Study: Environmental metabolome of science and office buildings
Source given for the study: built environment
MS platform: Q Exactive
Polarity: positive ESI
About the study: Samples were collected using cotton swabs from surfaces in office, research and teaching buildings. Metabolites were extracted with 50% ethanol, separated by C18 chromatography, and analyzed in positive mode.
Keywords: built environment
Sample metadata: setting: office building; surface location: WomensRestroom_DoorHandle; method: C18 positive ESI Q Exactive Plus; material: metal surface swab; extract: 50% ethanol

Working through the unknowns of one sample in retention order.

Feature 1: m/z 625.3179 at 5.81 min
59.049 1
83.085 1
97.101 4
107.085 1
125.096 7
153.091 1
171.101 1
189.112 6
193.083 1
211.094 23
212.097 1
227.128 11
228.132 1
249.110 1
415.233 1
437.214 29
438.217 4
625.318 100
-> Best ion formula, uncertain: C30H50NaO12+.

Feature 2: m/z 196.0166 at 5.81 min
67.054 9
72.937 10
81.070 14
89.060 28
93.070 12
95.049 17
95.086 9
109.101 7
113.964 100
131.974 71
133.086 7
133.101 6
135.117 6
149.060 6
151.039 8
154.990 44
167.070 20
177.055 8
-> Reads as iron adduct ion (FeC6H10N3O+). (p = 0.60)

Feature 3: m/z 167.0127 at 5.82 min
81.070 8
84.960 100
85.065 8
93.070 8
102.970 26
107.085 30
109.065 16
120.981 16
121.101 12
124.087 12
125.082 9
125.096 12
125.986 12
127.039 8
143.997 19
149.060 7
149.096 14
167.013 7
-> Reads as calcium adduct ion (CaC5H7N2O2+). (p = 0.54)

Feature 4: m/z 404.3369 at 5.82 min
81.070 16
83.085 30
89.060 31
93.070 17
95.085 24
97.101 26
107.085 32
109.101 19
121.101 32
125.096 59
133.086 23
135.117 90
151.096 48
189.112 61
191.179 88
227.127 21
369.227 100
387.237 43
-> Best ion formula, uncertain: C22H46NO5+. This ion alone may not settle the call. (p = 0.55)

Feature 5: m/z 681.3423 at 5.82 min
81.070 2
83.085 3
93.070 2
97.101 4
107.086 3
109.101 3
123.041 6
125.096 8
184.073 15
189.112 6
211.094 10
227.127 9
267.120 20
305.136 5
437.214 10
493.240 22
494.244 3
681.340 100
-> By mass alone: 125.096 C8H13O+, 109.101 C8H13+, 107.086 C8H11+, 97.101 C7H13+, 93.070 C7H9+, 83.085 C6H11+, 81.070 C6H9+. No formula scored well. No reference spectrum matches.

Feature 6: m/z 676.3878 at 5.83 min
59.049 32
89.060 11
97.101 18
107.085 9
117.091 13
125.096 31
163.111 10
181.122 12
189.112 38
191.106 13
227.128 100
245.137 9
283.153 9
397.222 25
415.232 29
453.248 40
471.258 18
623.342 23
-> By mass alone: 163.111 C11H15O+, 125.096 C8H13O+, 117.091 C6H13O2+, 107.085 C8H11+, 97.101 C7H13+, 89.060 C4H9O2+, 59.049 C3H7O+. Ranked ion formulas (unconfirmed): C33H58NO13+ (score 0.19, explains 97%). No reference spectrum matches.

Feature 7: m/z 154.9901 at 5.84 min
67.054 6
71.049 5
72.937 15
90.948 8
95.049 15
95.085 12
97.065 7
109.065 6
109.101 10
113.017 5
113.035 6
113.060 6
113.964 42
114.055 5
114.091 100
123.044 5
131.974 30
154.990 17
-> Reads as iron adduct ion (FeC4H7N2O+). This scan alone may not settle the call. (p = 0.94)

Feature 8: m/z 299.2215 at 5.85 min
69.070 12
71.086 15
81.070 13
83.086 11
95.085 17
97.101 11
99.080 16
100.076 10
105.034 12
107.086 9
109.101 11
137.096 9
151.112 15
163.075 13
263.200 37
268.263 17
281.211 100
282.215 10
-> Losses from the precursor: H2O to 281.211, 2 H2O to 263.200. Ion C17H31O4+, likely [M+H]+ of C17H30O4; structure open. (p = 0.84)

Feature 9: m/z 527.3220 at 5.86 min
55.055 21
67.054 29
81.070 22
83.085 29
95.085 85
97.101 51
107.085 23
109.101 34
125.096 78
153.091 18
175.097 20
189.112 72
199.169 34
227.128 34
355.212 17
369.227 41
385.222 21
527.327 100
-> By mass alone: 125.096 C8H13O+, 109.101 C8H13+, 107.085 C8H11+, 97.101 C7H13+, 95.085 C7H11+, 83.085 C6H11+, 81.070 C6H9+, 67.054 C5H7+. Ranked ion formulas (unconfirmed): C28H47O9+ (score 0.74, explains 100%); C29H43N4O5+ (score 0.17, explains 100%); C29H51O4S2+ (score 0.09, explains 100%). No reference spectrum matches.

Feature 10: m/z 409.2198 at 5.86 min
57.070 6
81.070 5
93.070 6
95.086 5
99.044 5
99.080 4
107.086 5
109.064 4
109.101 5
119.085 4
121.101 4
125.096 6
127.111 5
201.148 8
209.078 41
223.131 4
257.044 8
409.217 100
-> By mass alone: 127.111 C8H15O+, 125.096 C8H13O+, 109.101 C8H13+, 107.086 C8H11+, 99.044 C5H7O2+, 93.070 C7H9+, 81.070 C6H9+, 57.070 C4H9+. Ranked ion formulas (unconfirmed): C20H34NaO7+ (score 0.08, explains 90%). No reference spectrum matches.

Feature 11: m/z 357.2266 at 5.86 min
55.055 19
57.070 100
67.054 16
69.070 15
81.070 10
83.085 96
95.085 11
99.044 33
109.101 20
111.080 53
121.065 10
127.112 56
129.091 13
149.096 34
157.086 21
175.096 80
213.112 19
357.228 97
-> Best ion formula, uncertain: C19H33O6+. (p = 0.69)

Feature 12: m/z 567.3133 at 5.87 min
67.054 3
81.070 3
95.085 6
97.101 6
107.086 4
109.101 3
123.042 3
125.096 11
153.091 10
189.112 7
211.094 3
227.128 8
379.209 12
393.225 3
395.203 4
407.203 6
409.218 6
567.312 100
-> Best ion formula, uncertain: C28H48NaO10+. This ion alone may not settle the call. (p = 0.77)

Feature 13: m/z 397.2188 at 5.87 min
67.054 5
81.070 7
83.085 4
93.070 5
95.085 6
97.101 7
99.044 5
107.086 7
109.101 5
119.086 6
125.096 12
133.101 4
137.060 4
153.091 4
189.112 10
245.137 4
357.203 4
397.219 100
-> By mass alone: 125.096 C8H13O+, 119.086 C9H11+, 107.086 C8H11+, 99.044 C5H7O2+, 97.101 C7H13+, 95.085 C7H11+, 81.070 C6H9+, 67.054 C5H7+. Ranked ion formulas (unconfirmed): C19H34NaO7+ (score 0.11, explains 96%). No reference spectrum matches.

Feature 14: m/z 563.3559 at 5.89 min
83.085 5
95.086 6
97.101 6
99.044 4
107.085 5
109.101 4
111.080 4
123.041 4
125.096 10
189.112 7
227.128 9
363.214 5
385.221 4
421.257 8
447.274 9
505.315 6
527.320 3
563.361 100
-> By mass alone: 125.096 C8H13O+, 111.080 C7H11O+, 109.101 C8H13+, 107.085 C8H11+, 99.044 C5H7O2+, 97.101 C7H13+, 95.086 C7H11+, 83.085 C6H11+. Ranked ion formulas (unconfirmed): C32H51O8+ (score 0.72, explains 86%); C30H52NaO8+ (score 0.10, explains 89%). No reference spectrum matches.

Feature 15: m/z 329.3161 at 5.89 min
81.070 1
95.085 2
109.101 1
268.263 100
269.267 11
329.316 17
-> Likely N,N-dimethyl-3-(tetradecanoylamino)propan-1-amine oxide, CCCCCCCCCCCCCC(=O)NCCC[N+](C)(C)[O-] or a close isomer (C19H40N2O2, [M+H]+). Likely class: Fatty Acyls. (p = 0.72).
Chance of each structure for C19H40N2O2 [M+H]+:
- N,N-dimethyl-3-(tetradecanoylamino)propan-1-amine oxide, CCCCCCCCCCCCCC(=O)NCCC[N+](C)(C)[O-] (0.72)
- not listed (0.28)

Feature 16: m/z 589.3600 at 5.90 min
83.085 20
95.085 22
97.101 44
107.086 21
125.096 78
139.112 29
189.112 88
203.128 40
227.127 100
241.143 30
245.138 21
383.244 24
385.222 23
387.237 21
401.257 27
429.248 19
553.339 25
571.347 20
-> Losses from the precursor: 2 H2O to 553.339. Best ion formula, uncertain: C30H53O11+.

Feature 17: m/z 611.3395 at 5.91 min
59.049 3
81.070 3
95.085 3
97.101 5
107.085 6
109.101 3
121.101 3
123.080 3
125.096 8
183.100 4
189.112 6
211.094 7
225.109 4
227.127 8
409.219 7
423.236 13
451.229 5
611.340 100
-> By mass alone: 125.096 C8H13O+, 123.080 C8H11O+, 121.101 C9H13+, 109.101 C8H13+, 107.085 C8H11+, 97.101 C7H13+, 95.085 C7H11+, 59.049 C3H7O+. No formula scored well. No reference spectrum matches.

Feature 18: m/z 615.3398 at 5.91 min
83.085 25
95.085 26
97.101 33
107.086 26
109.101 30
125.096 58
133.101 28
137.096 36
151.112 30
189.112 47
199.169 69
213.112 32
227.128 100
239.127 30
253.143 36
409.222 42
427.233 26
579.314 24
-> By mass alone: 151.112 C10H15O+, 137.096 C9H13O+, 133.101 C10H13+, 125.096 C8H13O+, 109.101 C8H13+, 107.086 C8H11+, 97.101 C7H13+, 95.085 C7H11+. Ranked ion formulas (unconfirmed): C30H52N2O9P+ (score 0.16, explains 96%). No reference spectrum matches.

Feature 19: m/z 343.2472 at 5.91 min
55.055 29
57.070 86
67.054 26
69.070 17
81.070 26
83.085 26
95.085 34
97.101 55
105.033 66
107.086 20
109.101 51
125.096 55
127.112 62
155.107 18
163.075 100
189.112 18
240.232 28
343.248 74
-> Best ion formula, uncertain: C19H35O5+.

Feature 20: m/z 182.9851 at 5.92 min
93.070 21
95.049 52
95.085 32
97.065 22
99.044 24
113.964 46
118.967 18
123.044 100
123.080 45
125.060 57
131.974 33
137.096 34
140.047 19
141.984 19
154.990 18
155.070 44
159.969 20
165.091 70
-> Reads as iron adduct ion (FeC5H7N2O2+). This scan alone may not settle the call. (p = 0.92)

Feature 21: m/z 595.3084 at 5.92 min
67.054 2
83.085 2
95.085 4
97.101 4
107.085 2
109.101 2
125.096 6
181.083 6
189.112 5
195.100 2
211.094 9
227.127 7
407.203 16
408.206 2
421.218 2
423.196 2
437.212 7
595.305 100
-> Best ion formula, uncertain: C29H48NaO11+. This ion alone may not settle the call. (p = 0.56)

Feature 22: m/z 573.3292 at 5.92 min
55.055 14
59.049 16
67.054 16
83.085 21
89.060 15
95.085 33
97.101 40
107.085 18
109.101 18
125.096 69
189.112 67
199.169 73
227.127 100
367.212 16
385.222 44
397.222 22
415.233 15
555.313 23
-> By mass alone: 125.096 C8H13O+, 109.101 C8H13+, 107.085 C8H11+, 97.101 C7H13+, 95.085 C7H11+, 83.085 C6H11+, 67.054 C5H7+, 59.049 C3H7O+. No formula scored well. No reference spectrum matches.

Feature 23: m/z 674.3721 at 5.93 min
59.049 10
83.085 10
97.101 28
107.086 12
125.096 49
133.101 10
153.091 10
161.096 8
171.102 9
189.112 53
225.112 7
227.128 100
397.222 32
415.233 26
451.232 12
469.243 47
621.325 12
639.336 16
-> Losses from the precursor: H2O + NH3 to 639.336. Best ion formula, uncertain: C33H56NO13+. This ion alone may not settle the call. (p = 0.66)

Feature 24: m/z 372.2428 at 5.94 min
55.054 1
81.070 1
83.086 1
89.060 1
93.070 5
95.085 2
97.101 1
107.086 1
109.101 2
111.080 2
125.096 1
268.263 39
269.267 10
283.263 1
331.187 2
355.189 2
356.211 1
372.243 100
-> By mass alone: 111.080 C7H11O+, 93.070 C7H9+. No formula scored well. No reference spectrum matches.

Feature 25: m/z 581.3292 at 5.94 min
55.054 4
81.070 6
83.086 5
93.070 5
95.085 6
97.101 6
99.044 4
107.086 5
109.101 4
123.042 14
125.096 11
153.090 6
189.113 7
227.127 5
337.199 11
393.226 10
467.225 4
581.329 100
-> Best ion formula, uncertain: C29H50NaO10+. This spectrum alone may not be enough to confirm it. (p = 0.60)
